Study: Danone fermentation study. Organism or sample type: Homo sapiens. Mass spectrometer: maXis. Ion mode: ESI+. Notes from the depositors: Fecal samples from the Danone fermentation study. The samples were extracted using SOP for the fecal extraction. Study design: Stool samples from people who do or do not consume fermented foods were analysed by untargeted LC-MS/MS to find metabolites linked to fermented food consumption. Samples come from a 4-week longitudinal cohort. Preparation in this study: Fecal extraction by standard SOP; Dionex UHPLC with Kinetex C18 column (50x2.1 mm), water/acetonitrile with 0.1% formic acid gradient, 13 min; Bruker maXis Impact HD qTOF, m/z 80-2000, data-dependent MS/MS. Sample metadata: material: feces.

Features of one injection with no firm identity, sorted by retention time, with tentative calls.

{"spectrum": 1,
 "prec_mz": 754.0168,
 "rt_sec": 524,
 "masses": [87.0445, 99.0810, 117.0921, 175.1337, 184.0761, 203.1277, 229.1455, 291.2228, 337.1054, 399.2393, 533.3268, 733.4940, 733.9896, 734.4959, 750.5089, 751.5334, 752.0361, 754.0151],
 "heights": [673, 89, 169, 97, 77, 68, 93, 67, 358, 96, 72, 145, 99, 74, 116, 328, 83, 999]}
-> By mass alone: 99.0810 C6H11O+, 87.0445 C4H7O2+.

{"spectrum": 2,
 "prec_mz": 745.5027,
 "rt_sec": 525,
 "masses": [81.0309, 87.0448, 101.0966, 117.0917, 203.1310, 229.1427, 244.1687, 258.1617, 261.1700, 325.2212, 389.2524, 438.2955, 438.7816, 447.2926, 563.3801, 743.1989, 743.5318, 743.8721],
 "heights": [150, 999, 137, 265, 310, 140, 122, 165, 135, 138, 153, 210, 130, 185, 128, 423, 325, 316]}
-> By mass alone: 117.0917 C6H13O2+, 101.0966 C6H13O+, 87.0448 C4H7O2+.

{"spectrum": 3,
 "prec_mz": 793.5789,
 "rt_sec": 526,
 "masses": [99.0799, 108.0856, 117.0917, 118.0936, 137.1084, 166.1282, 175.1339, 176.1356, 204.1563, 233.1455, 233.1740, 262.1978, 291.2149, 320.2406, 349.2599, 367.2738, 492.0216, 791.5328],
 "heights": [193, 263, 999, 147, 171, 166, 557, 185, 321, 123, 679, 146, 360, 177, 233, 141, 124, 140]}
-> By mass alone: 117.0917 C6H13O2+.

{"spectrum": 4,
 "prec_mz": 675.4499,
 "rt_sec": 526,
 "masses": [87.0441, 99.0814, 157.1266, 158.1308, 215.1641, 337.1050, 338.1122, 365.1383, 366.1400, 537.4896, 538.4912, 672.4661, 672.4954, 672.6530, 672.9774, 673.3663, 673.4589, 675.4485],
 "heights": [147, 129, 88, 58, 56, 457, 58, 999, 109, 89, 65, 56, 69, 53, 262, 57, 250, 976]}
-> By mass alone: 99.0814 C6H11O+, 87.0441 C4H7O2+.

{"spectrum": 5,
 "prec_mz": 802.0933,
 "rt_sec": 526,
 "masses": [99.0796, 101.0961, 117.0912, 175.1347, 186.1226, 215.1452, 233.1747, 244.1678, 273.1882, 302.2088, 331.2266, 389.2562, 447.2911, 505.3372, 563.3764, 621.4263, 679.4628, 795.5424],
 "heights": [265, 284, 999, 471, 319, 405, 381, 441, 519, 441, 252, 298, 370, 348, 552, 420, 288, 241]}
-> By mass alone: 117.0912 C6H13O2+.

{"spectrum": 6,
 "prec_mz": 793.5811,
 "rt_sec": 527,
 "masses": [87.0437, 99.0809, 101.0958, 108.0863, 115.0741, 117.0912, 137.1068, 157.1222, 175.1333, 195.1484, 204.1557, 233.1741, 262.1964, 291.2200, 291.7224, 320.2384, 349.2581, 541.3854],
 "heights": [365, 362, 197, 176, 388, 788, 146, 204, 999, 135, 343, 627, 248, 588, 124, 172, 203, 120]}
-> By mass alone: 137.1068 C8H13N2+, 117.0912 C6H13O2+, 99.0809 C6H11O+, 87.0437 C4H7O2+.

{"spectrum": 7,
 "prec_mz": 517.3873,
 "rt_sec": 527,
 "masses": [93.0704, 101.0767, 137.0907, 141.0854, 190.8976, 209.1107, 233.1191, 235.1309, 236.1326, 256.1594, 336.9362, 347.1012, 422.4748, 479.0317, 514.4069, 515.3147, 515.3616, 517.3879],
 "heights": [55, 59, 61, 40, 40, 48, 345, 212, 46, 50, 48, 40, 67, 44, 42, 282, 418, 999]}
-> Ion formula probably C30H54NaO5+. A better scan would help confirm this.

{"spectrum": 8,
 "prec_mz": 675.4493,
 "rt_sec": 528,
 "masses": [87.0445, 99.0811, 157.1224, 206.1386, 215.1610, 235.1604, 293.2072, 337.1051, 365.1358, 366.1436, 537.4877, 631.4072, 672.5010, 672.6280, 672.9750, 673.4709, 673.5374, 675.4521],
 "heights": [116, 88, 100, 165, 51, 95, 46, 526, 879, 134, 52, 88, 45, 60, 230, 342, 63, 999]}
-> By mass alone: 99.0811 C6H11O+, 87.0445 C4H7O2+.

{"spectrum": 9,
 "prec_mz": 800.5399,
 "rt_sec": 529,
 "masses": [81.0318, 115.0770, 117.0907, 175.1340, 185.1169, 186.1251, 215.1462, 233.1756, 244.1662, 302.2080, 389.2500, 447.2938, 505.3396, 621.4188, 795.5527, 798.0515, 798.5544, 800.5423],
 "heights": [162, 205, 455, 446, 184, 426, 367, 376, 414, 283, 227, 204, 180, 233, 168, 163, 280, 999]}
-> Ion formula probably C43H79NO10P+. A better scan would help confirm this.
Peak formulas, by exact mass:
  m/z 117.0907 C6H13O2+
  m/z 185.1169 C10H17O3+
  m/z 233.1756 C12H25O4+
  m/z 389.2500 C27H33O2+
  m/z 621.4188 C35H60NO6P+•
  m/z 800.5423 precursor

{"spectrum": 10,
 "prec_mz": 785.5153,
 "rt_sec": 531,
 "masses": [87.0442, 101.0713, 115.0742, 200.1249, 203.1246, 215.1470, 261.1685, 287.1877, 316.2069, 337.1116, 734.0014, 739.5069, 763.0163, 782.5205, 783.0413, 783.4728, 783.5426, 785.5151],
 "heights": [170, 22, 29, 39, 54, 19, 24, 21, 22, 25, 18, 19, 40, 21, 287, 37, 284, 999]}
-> By mass alone: 101.0713 C4H9N2O+, 87.0442 C4H7O2+.

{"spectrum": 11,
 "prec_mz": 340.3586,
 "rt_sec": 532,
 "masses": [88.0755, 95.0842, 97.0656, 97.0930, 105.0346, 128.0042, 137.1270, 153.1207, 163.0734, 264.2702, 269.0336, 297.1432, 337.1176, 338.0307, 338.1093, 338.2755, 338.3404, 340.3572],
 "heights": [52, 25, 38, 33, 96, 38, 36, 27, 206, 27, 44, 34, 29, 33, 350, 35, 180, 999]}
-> By mass alone: 97.0656 C6H9O+, 88.0755 C4H10NO+.

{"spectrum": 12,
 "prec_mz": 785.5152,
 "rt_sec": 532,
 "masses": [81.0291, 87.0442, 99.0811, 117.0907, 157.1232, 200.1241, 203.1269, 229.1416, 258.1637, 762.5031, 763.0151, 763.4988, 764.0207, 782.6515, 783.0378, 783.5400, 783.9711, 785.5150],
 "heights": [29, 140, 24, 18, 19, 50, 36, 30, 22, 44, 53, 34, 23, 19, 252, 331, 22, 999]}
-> By mass alone: 157.1232 C9H17O2+, 99.0811 C6H11O+, 87.0442 C4H7O2+.

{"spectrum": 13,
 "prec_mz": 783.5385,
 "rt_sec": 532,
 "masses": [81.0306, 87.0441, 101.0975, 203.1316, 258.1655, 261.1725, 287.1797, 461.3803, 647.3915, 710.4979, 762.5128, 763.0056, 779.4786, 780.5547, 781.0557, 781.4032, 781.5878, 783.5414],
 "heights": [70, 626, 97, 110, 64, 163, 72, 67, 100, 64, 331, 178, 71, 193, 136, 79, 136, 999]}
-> By mass alone: 87.0441 C4H7O2+.

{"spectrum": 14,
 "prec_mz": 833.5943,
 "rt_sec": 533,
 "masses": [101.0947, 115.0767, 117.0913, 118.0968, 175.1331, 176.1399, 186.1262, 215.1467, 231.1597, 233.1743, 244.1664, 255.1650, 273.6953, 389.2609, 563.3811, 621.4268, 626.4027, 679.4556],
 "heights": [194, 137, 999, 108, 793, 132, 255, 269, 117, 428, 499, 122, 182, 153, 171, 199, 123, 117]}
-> By mass alone: 117.0913 C6H13O2+.

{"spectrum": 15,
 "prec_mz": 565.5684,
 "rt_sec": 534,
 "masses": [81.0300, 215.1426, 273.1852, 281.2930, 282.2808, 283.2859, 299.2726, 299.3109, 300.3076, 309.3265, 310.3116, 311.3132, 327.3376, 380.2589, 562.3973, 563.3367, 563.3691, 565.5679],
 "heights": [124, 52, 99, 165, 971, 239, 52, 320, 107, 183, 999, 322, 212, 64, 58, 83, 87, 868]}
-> Likely N-[2-(hexadecanoylamino)ethyl]octadecanamide, CCCCCCCCCCCCCCCCCC(=O)NCCNC(=O)CCCCCCCCCCCCCCC or a close isomer (C36H72N2O2, [M+H]+).
Possible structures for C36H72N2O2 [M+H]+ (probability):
  N-[2-(hexadecanoylamino)ethyl]octadecanamide, CCCCCCCCCCCCCCCCCC(=O)NCCNC(=O)CCCCCCCCCCCCCCC 0.71
  not listed 0.29
Peak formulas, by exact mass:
  m/z 282.2808 C18H36NO+
  m/z 299.2726 C22H35+
  m/z 309.3265 C20H41N2+
  m/z 310.3116 C20H40NO+
  m/z 327.3376 C20H43N2O+
  m/z 565.5679 precursor
